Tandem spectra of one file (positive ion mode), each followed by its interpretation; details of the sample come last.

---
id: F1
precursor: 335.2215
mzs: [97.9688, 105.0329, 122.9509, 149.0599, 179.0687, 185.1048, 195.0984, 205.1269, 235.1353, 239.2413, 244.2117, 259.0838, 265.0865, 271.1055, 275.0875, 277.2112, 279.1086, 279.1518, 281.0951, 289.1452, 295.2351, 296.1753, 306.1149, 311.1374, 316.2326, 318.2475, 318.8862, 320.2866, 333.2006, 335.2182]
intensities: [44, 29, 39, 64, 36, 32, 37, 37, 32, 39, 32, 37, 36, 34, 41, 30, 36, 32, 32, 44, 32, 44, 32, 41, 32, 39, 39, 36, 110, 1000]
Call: Tentative composition C20H31O4+. This scan alone may not settle the call. It comes off at 315 s.

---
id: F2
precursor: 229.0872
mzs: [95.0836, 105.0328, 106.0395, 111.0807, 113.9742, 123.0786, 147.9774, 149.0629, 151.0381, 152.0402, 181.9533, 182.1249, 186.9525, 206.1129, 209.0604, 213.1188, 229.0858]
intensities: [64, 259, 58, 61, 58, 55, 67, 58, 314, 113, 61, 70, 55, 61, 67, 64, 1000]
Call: Tentatively oxybenzone, COc1ccc(C(=O)c2ccccc2)c(O)c1 or a related isomer (C14H12O3, [M+H]+). It comes off at 322 s.

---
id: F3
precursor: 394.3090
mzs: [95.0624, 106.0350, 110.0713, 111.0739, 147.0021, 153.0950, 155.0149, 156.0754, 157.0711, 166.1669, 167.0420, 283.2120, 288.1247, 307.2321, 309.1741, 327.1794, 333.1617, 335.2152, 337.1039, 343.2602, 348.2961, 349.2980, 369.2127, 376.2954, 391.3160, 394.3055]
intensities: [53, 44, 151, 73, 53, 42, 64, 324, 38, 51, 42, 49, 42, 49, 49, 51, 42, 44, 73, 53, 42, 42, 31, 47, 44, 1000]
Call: Ion C22H40N3O3+, likely [M+H]+ of C22H39N3O3; structure open. It comes off at 325 s.

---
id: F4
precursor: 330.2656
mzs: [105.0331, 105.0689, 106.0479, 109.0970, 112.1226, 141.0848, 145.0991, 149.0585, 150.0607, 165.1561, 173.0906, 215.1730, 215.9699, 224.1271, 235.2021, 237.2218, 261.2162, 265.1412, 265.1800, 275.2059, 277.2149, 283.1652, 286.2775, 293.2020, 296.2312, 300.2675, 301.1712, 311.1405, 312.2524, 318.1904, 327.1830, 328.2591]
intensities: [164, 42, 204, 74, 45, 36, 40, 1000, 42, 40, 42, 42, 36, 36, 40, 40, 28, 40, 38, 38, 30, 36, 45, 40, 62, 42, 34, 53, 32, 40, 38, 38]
assignment: ["C7H5O+", "C8H9+", "C3H8NO3+", null, null, null, null, "C9H9O2+", null, null, null, null, null, null, null, null, null, null, null, null, null, null, null, null, null, null, null, null, null, null, null, null]
Call: Tentative composition C18H36NO4+. It comes off at 327 s.

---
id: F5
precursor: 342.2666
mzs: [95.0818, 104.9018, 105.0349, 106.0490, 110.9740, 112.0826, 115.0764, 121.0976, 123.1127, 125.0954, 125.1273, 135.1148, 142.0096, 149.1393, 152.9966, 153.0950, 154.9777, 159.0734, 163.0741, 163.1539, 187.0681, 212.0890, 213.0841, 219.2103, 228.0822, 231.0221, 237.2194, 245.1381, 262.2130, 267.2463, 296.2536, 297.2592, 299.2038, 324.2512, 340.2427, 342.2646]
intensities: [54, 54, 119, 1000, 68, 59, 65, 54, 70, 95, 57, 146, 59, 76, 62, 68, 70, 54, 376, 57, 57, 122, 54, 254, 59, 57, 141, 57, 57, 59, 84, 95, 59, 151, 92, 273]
assignment: [null, null, null, "C3H8NO3+", null, null, "C6H11O2+", null, null, "C8H13O+", null, "C10H15+", null, null, null, null, null, null, "C10H11O2+", null, null, null, null, "C16H27+", null, null, "C16H29O+", null, "C17H28NO+ (C2H8O3 lost)", null, "C18H34NO2+ (CH2O2 lost)", null, null, "C19H34NO3+ (H2O lost)", null, "C19H36NO4+ precursor"]
Call: Tentative composition C19H36NO4+. It comes off at 330 s.

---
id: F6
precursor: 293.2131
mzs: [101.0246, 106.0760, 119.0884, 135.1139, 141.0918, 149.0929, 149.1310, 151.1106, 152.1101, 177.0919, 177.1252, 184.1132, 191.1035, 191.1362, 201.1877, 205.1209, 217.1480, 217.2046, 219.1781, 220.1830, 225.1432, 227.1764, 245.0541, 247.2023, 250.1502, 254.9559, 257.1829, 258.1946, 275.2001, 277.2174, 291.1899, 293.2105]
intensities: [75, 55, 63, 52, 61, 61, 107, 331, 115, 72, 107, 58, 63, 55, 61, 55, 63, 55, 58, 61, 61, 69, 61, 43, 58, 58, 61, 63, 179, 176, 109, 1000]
assignment: ["C4H5O3+", null, null, null, "C8H13O2+", null, "C11H17+", "C10H15O+", null, "C11H13O2+", "C12H17O+", null, "C12H15O2+", null, null, "C13H17O2+ (C5H12O lost)", null, null, null, null, null, "C17H23+ (CH6O3 lost)", null, "C17H27O+ (CH2O2 lost)", null, null, null, null, "C18H27O2+ (H2O lost)", null, null, "C18H29O3+ precursor"]
Call: Tentative composition C18H29O3+. It comes off at 337 s.
Ranked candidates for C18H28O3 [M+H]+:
Mueggelone, CCC=CCC1OC1C=CC1CCCCCCCC(=O)O1: 14%
12,13(S)-EOTrE, CCC=CCC1OC1=CC=CCCCCCCCC(=O)O: 7%
not listed: 79%

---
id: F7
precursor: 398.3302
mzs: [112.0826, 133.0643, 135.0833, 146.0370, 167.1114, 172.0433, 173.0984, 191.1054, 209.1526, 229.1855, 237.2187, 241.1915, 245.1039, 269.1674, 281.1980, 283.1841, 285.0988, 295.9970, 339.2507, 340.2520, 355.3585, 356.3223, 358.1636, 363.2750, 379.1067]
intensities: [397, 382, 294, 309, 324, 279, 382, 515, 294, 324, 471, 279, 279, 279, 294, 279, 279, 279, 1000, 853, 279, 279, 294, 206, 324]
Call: Tentative composition C23H44NO4+. This scan alone may not settle the call. It comes off at 338 s.

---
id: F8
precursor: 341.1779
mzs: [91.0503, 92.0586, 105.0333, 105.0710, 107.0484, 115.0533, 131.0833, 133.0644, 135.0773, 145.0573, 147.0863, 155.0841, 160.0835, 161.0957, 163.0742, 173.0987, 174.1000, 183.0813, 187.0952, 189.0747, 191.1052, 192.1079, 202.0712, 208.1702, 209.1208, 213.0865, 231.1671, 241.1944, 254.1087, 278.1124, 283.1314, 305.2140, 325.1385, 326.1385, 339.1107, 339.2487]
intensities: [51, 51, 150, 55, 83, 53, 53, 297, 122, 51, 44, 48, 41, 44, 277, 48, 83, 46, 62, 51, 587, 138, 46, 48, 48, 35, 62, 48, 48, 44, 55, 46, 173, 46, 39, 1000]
assignment: [null, null, "C7H5O+", "C8H9+", "C7H7O+", "C9H7+", "C10H11+", "C9H9O+", null, null, null, "C12H11+", null, "C11H13O+", "C10H11O2+", null, null, "C13H11O+", "C9H15O4+", null, "C12H15O2+", null, null, null, null, null, null, "C18H25+ (C3O4 lost)", null, null, "C18H19O3+ (C3H6O lost)", null, "C20H21O4+ (CH4 lost)", null, null, null]
Call: Tentative composition C21H25O4+. It comes off at 339 s.

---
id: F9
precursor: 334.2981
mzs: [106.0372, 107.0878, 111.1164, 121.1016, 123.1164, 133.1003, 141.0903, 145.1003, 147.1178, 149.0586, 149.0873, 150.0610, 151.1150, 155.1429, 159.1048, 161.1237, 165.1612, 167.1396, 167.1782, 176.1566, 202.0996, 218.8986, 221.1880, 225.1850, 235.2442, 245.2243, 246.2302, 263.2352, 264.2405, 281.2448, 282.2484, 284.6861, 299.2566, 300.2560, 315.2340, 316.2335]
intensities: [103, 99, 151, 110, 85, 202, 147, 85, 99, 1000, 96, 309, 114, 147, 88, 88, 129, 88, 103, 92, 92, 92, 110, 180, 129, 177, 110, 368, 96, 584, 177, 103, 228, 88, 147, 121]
assignment: [null, null, "C8H15+", "C9H13+", "C9H15+", "C10H13+", "C8H13O2+", "C11H13+", "C11H15+", null, null, null, null, "C10H19O+", null, null, "C12H21+", null, "C12H23+", null, null, null, "C15H25O+", null, null, "C18H29+ (H11NO4 lost)", null, "C18H31O+ (H9NO3 lost)", null, "C18H33O2+ (2 H2O + NH3 lost)", null, null, "C18H35O3+ (H2O + NH3 lost)", null, null, null]
Call: Tentative composition C18H40NO4+. This scan alone may not settle the call. It comes off at 339 s.
Ranked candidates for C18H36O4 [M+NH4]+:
9,10-Dihydroxystearic acid, CCCCCCCCC(O)C(O)CCCCCCCC(=O)O: 36%
not listed: 64%

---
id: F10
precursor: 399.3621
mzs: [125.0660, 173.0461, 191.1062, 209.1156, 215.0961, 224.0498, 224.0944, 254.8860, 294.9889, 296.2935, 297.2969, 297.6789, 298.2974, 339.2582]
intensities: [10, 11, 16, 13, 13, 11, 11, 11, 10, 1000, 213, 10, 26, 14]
assignment: [null, null, null, null, null, null, null, null, null, "C19H38NO+", null, null, null, null]
Call: [M+H]+ of C23H46N2O3; probably pendecamaine, CCCCCCCCCCCCCCCC(=O)NCCC[N+](C)(C)CC(=O)[O-] or a near isomer. Likely class: Carboxylic acids and derivatives. It comes off at 345 s.
Ranked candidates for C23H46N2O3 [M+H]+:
pendecamaine, CCCCCCCCCCCCCCCC(=O)NCCC[N+](C)(C)CC(=O)[O-]: 80%
not listed: 20%

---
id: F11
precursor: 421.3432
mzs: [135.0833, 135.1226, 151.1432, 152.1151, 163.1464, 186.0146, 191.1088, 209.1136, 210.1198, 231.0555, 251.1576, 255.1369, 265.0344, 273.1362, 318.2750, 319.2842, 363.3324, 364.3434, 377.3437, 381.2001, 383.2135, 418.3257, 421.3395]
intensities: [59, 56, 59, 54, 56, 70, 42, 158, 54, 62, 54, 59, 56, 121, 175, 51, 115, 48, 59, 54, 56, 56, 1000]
assignment: [null, null, null, null, null, null, null, null, null, null, "C13H24NaO3+", null, null, null, null, null, null, null, "C22H46N2NaO+ (CO2 lost)", null, null, null, "C23H46N2NaO3+ precursor"]
Call: Tentatively pendecamaine, CCCCCCCCCCCCCCCC(=O)NCCC[N+](C)(C)CC(=O)[O-] or a related isomer (C23H46N2O3, [M+Na]+). Another ion of the same compound would help confirm this. It comes off at 346 s.

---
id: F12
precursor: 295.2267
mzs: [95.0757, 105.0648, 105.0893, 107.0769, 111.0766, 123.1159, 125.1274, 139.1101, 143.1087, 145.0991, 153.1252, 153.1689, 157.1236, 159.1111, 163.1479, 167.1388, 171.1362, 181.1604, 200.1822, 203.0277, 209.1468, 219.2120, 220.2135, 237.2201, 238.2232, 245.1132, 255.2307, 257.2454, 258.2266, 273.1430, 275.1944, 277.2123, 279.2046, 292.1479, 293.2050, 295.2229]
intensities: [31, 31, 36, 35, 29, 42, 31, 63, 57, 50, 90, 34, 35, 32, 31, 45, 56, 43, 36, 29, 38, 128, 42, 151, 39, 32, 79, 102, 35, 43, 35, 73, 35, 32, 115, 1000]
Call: Tentative composition C18H31O3+. It comes off at 348 s.

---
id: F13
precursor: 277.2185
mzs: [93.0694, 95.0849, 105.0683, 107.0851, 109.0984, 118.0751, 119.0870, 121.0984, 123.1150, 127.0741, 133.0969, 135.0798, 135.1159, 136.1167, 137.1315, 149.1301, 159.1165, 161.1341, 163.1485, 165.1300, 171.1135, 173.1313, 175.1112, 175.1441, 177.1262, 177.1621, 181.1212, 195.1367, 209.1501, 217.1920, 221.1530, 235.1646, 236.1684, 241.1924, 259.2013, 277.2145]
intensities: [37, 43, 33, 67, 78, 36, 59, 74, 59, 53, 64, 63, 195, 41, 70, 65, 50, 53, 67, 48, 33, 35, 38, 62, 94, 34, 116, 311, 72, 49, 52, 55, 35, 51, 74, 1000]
assignment: ["C7H9+", "C7H11+", "C8H9+", "C8H11+", null, null, null, null, "C9H15+", "C7H11O2+", null, "C9H11O+", "C10H15+", null, "C10H17+", "C11H17+", "C12H15+", null, "C12H19+", null, null, "C13H17+", "C12H15O+", null, "C12H17O+", "C13H21+", "C11H17O2+ (C7H12 lost)", "C12H19O2+ (C6H10 lost)", "C13H21O2+ (C5H8 lost)", "C16H25+ (C2H4O2 lost)", "C14H21O2+ (C4H8 lost)", null, null, "C18H25+ (2 H2O lost)", "C18H27O+ (H2O lost)", "C18H29O2+ precursor"]
Call: Tentative composition C18H29O2+. It comes off at 354 s.

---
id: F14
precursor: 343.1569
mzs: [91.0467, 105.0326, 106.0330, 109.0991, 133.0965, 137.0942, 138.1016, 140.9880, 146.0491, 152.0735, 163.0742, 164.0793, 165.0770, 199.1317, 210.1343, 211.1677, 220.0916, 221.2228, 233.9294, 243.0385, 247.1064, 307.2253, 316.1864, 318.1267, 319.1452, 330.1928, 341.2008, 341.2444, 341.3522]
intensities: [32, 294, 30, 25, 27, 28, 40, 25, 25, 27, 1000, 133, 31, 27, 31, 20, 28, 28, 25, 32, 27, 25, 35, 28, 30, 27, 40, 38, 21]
assignment: [null, "C7H5O+", null, null, null, null, null, null, null, null, "C10H11O2+", null, null, null, null, null, null, null, null, null, null, null, null, null, null, null, null, null, null]
Call: Tentatively Di(propylene glycol) dibenzoate, CC(COCC(C)OC(=O)c1ccccc1)OC(=O)c1ccccc1 (C20H22O5, [M+H]+). This scan alone may not settle the call. It comes off at 355 s.
Ranked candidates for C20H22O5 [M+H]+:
Di(propylene glycol) dibenzoate, CC(COCC(C)OC(=O)c1ccccc1)OC(=O)c1ccccc1: 60%
3-(3-benzoyloxypropoxy)propyl benzoate, O=C(OCCCOCCCOC(=O)c1ccccc1)c1ccccc1: 8%
2-(2-benzoyloxypropoxy)propyl benzoate, CC(COC(=O)c1ccccc1)OCC(C)OC(=O)c1ccccc1: 7%
not listed: 25%

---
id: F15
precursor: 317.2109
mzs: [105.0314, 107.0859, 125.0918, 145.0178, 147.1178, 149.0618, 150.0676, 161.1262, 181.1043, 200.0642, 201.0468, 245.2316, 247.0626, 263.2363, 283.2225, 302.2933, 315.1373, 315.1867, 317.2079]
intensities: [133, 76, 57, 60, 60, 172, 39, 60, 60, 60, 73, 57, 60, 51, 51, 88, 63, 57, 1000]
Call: Tentative composition C20H29O3+. This scan alone may not settle the call. It comes off at 363 s.

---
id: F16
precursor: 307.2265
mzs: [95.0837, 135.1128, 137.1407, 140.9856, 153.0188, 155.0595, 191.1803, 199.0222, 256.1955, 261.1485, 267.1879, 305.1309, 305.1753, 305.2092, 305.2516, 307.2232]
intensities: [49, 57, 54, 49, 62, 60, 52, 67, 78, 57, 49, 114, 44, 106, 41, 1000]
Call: Tentative composition C19H31O3+. This scan alone may not settle the call. It comes off at 371 s.

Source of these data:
Source: Homo sapiens
MS platform: maXis
Material: skin swab
Study: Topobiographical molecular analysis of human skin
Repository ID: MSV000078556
